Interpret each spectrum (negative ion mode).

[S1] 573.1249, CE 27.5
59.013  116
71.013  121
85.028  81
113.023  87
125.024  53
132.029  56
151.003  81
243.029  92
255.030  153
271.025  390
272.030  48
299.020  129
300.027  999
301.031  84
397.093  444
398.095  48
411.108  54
Peaks explained: 411.108 C22H19O8-, 397.093 C21H17O8-, 243.029 C13H7O5-. Likely formula C27H26O14 ([M-H]-, ion C27H25O14-). Class: Flavonoids. Confidence 0.80.

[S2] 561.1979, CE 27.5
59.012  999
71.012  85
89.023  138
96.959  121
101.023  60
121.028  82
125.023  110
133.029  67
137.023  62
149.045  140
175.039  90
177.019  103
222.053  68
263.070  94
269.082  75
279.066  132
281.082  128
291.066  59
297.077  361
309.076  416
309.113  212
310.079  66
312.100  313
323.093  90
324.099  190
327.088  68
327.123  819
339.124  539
Likely formula C28H34O12 ([M-H]-, ion C28H33O12-). Class: 2-arylbenzofuran flavonoids. Confidence 0.97.

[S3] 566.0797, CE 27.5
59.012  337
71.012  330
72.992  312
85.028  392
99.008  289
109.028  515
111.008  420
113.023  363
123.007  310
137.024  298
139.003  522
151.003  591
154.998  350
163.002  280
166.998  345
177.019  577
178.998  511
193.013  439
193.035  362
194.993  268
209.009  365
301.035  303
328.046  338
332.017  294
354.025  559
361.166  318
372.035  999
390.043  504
Unassigned.

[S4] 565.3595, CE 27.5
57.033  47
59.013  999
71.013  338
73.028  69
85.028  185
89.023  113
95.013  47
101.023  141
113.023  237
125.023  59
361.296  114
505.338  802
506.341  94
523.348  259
Neutral losses: C2H2O to 523.348, C2H4O2 to 505.338.

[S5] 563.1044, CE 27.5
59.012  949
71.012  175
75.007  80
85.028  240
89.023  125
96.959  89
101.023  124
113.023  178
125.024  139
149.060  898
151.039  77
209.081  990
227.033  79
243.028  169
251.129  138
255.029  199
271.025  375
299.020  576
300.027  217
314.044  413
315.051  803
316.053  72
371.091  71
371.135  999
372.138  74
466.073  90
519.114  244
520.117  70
Peaks explained: 519.114 C24H23O13-, 315.051 C16H11O7-, 209.081 C11H13O4-, 125.024 C6H5O3-. The ion is C25H23O15-.

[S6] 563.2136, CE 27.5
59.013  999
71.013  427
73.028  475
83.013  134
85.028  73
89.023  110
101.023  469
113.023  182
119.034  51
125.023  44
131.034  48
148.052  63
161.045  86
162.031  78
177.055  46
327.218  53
Best ion formula, uncertain: C28H35O12-. This spectrum alone may not be enough to confirm it.

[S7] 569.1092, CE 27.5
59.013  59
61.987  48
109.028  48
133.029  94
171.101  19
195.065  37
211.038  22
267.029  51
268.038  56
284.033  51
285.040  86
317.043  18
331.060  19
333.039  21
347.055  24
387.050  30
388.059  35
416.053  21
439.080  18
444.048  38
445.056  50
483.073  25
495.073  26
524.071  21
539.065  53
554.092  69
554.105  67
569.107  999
The ion is C31H21O11-.

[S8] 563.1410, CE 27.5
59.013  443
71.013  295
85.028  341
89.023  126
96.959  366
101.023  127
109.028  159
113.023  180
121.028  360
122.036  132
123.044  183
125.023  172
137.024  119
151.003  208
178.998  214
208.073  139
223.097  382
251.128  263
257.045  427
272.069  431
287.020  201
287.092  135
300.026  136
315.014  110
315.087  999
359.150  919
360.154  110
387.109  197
Neutral losses: C6H8O6 to 387.109. By mass alone: 122.036 C5H4N3O-.

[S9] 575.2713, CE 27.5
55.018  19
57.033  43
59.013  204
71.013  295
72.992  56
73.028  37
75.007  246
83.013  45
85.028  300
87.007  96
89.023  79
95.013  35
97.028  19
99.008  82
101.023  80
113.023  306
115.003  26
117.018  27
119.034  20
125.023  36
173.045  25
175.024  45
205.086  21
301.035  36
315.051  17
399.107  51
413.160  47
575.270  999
Formula candidates: C28H39N4O9- (score 0.08, explains 93%).

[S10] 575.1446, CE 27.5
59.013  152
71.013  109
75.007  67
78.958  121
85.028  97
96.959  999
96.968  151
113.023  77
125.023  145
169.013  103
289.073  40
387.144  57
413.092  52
Fragment formulas: 413.092 C18H21O9S-, 169.013 C7H5O5-. Likely formula C24H32O14S ([M-H]-, ion C24H31O14S-).

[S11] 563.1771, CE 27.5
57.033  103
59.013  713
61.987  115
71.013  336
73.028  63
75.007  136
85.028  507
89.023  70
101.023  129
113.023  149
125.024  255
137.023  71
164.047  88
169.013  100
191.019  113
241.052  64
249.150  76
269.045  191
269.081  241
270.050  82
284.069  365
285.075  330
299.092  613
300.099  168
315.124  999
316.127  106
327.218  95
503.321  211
Fragment formulas: 315.124 C18H19O5-, 299.092 C17H15O5-. The ion is C27H31O13-.

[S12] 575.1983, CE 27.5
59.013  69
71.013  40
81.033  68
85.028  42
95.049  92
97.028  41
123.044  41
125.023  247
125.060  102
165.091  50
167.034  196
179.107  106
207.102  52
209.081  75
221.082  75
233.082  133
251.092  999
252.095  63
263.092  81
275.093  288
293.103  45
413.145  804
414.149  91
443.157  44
Fragment formulas: 413.145 C19H25O10-, 275.093 C15H15O5-, 251.092 C13H15O5-, 233.082 C13H13O4-, 179.107 C11H15O2-, 167.034 C8H7O4-. Likely formula C25H36O15 ([M-H]-, ion C25H35O15-). Confidence 0.77.

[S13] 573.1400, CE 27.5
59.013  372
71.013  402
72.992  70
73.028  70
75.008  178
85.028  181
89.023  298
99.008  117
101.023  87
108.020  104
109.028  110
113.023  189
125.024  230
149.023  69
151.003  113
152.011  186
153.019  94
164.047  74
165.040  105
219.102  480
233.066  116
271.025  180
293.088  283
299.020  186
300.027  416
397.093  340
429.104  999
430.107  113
Likely formula C25H30O13 ([M+Cl]-, ion C25H30ClO13-). Confidence 0.86.

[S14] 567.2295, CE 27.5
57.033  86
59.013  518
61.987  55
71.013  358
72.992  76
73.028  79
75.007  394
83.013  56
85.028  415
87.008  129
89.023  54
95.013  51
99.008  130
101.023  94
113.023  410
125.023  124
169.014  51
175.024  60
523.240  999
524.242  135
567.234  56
Main product ions: 523.240 C23H39O13-, 175.024 C6H7O6-, 169.014 C7H5O5-. Likely formula C24H40O15 ([M-H]-, ion C24H39O15-).

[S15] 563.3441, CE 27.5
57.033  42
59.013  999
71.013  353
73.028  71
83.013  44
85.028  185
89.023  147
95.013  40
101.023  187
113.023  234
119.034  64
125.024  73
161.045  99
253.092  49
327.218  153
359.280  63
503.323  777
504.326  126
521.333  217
Neutral losses: C2H2O to 521.333, C2H4O2 to 503.323.

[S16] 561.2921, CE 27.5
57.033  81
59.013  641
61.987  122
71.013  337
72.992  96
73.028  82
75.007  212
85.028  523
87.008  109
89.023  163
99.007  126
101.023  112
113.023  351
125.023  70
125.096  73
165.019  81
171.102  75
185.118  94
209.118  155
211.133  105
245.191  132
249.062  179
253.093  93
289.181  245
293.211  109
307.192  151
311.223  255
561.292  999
Formula candidates: C28H41N4O8- (score 0.08, explains 92%).

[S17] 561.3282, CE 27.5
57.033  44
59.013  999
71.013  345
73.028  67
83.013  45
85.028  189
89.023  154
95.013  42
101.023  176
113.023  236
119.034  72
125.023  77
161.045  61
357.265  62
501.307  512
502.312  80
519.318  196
Neutral losses: C2H2O to 519.318, C2H4O2 to 501.307.

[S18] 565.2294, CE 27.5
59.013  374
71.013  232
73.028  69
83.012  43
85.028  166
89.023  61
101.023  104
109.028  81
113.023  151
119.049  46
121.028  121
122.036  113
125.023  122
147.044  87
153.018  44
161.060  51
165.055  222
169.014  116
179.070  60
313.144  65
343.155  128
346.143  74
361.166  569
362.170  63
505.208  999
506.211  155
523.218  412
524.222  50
Neutral losses: C2H2O to 523.218, C2H4O2 to 505.208. By mass alone: 122.036 C5H4N3O-.

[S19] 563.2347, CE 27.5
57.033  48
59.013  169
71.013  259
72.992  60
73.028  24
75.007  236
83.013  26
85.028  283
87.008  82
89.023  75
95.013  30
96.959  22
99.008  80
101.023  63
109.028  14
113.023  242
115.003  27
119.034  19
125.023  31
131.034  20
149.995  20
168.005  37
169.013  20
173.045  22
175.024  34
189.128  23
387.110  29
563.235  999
Fragment formulas: 189.128 C13H17O-, 175.024 C6H7O6-, 173.045 C7H9O5-. Likely formula C25H40O14 ([M-H]-, ion C25H39O14-).

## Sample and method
Study organism: Indigofera bungeana
Instrument: Q Exactive
Project: Reference metabolome of Indigofera bungeana, several tissues, redundant spectra removed
